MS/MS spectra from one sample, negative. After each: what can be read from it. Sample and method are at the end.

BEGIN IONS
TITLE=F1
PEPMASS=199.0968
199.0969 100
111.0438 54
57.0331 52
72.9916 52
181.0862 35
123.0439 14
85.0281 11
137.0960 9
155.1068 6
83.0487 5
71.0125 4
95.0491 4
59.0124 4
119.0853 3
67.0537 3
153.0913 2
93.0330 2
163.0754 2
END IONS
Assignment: Losses from the precursor: H2O to 181.0862, CO2 to 155.1068. Formula: undetermined. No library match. Collision energy 27.5.

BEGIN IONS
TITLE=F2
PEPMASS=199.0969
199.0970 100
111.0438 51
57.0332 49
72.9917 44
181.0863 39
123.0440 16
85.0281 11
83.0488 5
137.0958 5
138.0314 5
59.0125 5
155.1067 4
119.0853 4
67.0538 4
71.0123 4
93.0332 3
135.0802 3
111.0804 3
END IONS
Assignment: Losses from the precursor: H2O to 181.0863. Small ions: 138.0314 C5H4N3O2-. Formula: undetermined. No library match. Collision energy 27.5.

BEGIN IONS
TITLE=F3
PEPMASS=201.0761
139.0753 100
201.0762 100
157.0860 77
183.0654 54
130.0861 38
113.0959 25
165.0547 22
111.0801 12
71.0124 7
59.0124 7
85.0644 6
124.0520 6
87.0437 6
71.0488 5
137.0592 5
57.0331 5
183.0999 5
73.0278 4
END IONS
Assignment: Losses from the precursor: H2O to 183.0654, 2 H2O to 165.0547, CO2 to 157.0860. Small ions: 124.0520 C5H6N3O-. Formula: undetermined. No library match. Collision energy 27.5.

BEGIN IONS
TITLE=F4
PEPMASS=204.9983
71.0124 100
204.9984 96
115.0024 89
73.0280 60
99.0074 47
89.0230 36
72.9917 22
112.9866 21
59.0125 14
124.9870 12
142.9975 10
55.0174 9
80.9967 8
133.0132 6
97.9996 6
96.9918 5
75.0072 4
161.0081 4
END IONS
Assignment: Likely formula C6H6O8 ([M-H]-, ion C6H5O8-). Collision energy 27.5.

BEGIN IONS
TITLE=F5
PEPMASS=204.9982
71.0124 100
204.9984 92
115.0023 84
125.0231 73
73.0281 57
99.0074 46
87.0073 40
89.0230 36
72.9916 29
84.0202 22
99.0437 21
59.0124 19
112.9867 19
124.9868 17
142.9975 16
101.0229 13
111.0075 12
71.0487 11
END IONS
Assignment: Likely formula C6H6O8 ([M-H]-, ion C6H5O8-). Collision energy 27.5.

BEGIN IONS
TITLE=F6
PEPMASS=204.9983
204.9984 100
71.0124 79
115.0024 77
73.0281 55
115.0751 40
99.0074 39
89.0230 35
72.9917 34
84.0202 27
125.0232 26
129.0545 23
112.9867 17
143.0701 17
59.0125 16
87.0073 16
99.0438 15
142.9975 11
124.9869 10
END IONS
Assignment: Likely formula C6H6O8 ([M-H]-, ion C6H5O8-). Collision energy 27.5.

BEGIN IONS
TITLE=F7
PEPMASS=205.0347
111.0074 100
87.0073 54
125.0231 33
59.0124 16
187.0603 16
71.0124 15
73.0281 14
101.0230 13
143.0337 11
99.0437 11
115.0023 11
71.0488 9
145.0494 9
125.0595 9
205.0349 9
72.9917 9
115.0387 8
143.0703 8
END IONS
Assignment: Ion formula probably C7H9O7-. The call may need more than this one scan. Collision energy 27.5.

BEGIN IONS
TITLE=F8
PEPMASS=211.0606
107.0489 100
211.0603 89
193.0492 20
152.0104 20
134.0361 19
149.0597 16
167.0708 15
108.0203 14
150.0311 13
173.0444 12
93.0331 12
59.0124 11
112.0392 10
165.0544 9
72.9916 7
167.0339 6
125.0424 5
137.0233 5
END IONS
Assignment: Losses from the precursor: H2O to 193.0492, CO2 to 167.0708. Small ions: 150.0311 C6H4N3O2-, 108.0203 C4H2N3O-. Formula: undetermined. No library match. Collision energy 27.5.

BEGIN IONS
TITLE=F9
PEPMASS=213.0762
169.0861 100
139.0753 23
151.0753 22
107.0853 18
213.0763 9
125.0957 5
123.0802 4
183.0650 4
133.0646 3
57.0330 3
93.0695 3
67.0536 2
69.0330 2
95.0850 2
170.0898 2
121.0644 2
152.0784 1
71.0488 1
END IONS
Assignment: Losses from the precursor: CO2 to 169.0861, C2H2O3 to 139.0753. Formula: undetermined. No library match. Collision energy 27.5.

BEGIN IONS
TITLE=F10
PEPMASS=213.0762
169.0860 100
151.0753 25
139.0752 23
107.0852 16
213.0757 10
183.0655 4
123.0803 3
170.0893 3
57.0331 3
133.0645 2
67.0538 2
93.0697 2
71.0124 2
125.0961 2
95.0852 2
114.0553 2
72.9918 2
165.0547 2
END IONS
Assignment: Losses from the precursor: CO2 to 169.0860, C2H2O3 to 139.0752. Formula: undetermined. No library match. Collision energy 27.5.

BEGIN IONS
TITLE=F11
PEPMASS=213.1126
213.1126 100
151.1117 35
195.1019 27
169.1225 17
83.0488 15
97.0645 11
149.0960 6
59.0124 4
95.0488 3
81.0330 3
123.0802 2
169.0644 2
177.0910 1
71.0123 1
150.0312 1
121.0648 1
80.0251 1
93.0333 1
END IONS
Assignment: Losses from the precursor: H2O to 195.1019, CO2 to 169.1225, CH2O2 + H2O to 149.0960. Formula: undetermined. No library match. Collision energy 27.5.

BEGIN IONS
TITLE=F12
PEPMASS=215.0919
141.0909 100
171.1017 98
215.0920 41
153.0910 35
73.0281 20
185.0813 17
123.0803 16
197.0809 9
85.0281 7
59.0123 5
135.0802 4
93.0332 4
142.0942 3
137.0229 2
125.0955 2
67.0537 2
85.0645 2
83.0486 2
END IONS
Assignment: Ion formula probably C10H15O5-. The call may need more than this one scan. Collision energy 27.5.

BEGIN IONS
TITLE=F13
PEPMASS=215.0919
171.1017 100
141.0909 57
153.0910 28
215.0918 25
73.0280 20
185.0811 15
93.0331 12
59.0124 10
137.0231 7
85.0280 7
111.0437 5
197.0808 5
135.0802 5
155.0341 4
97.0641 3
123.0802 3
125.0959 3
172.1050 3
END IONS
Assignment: Ion formula probably C10H15O5-. The call may need more than this one scan. Collision energy 27.5.

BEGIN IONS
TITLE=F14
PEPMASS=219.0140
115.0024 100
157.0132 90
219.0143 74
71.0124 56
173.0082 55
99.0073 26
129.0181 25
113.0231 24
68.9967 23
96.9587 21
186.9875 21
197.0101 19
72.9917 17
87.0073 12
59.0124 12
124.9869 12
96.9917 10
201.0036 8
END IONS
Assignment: Ion formula C7H7O8-; adduct and structure open. Collision energy 27.5.

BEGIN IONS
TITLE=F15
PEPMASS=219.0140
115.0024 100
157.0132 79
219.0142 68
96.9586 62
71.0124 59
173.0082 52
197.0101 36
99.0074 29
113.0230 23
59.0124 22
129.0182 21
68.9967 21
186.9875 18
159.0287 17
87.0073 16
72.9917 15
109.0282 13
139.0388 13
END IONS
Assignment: Ion formula C7H7O8-; adduct and structure open. Collision energy 27.5.

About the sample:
Species named by the depositors: Ginkgo biloba
MS platform: Q Exactive
Data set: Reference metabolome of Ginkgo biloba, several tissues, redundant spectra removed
